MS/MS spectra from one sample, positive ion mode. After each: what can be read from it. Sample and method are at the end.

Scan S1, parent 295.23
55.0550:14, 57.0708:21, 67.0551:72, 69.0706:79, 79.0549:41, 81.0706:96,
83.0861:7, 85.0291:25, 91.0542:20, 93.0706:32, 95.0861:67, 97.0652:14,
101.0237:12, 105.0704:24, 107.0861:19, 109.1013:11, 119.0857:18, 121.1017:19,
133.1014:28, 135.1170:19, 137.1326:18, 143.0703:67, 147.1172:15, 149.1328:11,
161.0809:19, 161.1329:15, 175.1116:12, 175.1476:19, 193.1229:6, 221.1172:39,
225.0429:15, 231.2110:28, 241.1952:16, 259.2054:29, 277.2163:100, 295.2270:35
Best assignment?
By mass alone: 95.0861 C7H11+, 91.0542 C7H7+, 83.0861 C6H11+. Possible markers: 91.0542 (benzyl or tropylium). Formula: undetermined. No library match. RT = 3.9 min

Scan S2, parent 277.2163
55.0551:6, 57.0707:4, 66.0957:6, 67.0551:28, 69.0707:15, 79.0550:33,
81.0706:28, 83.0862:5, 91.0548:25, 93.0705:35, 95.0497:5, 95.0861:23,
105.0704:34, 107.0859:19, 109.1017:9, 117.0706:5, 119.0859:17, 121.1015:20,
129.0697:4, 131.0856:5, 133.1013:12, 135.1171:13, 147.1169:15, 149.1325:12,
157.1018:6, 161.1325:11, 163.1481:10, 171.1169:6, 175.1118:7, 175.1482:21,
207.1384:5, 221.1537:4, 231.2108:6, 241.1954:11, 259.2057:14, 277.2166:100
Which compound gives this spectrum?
By mass alone: 163.1481 C12H19+, 161.1325 C12H17+, 149.1325 C11H17+, 147.1169 C11H15+, 135.1171 C10H15+, 133.1013 C10H13+, 131.0856 C10H11+, 121.1015 C9H13+, 119.0859 C9H11+, 109.1017 C8H13+, 107.0859 C8H11+, 105.0704 C8H9+, 95.0861 C7H11+, 95.0497 C6H7O+, 93.0705 C7H9+, 91.0548 C7H7+, 83.0862 C6H11+. Possible markers: 91.0548 (benzyl or tropylium). Formula: undetermined. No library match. RT = 4.0 min

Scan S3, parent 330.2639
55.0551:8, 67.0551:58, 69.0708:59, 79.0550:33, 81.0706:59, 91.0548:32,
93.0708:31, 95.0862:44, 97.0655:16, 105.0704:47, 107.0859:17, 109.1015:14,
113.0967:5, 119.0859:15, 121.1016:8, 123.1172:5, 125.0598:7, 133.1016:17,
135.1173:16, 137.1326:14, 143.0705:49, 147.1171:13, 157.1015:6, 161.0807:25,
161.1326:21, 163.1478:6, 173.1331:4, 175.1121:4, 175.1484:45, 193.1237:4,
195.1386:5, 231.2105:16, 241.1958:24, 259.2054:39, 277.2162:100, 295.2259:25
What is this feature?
By mass alone: 143.0705 C7H11O3+, 137.1326 C10H17+, 125.0598 C7H9O2+, 121.1016 C9H13+, 119.0859 C9H11+, 113.0967 C7H13O+, 109.1015 C8H13+, 107.0859 C8H11+, 105.0704 C8H9+, 97.0655 C6H9O+, 95.0862 C7H11+, 91.0548 C7H7+. Possible markers: 91.0548 (benzyl or tropylium). Formula: undetermined. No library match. RT = 4.0 min

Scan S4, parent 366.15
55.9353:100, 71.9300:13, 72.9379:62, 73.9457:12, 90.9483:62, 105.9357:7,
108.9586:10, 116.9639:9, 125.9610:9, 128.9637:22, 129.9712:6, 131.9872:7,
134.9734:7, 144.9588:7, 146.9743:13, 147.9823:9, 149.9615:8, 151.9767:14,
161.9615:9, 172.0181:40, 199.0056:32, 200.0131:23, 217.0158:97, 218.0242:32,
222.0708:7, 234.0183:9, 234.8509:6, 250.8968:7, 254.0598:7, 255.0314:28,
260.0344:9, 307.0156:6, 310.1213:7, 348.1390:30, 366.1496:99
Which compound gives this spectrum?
Reads as iron adduct ion (FeC15H33NO3Cl+). (p = 0.79). RT = 4.0 min

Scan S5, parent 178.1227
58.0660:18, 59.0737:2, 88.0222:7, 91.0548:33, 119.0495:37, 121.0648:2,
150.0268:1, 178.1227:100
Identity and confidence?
By mass alone: 121.0648 C8H9O+, 91.0548 C7H7+. Possible markers: 91.0548 (benzyl or tropylium). Formula: undetermined. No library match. RT = 4.0 min

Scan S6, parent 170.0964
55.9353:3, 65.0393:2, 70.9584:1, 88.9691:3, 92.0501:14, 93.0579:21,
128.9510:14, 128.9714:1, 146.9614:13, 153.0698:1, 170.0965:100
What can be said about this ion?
By mass alone: 92.0501 C6H6N+. Formula: undetermined. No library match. RT = 4.0 min

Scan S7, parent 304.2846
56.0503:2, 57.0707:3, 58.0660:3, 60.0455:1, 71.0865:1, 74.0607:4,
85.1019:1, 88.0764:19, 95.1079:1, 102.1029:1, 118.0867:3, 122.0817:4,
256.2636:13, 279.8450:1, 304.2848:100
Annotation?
By mass alone: 122.0817 C4H12NO3+, 118.0867 C5H12NO2+. Formula: undetermined. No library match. RT = 4.0 min

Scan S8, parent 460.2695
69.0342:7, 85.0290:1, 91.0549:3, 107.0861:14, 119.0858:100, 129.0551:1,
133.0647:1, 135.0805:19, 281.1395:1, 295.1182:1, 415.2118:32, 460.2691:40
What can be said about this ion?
By mass alone: 135.0805 C9H11O+, 119.0858 C9H11+, 107.0861 C8H11+. Formula: undetermined. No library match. RT = 4.0 min

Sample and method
Organism or sample type: Cladosporium cladosporioides
Mass spectrometer: Q Exactive Plus
Preparation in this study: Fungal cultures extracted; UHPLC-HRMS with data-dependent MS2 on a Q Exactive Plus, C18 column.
Method: UHPLC-HRMS ddMS2 C18 Q Exactive Plus
Project: environmental fungi dataset 01
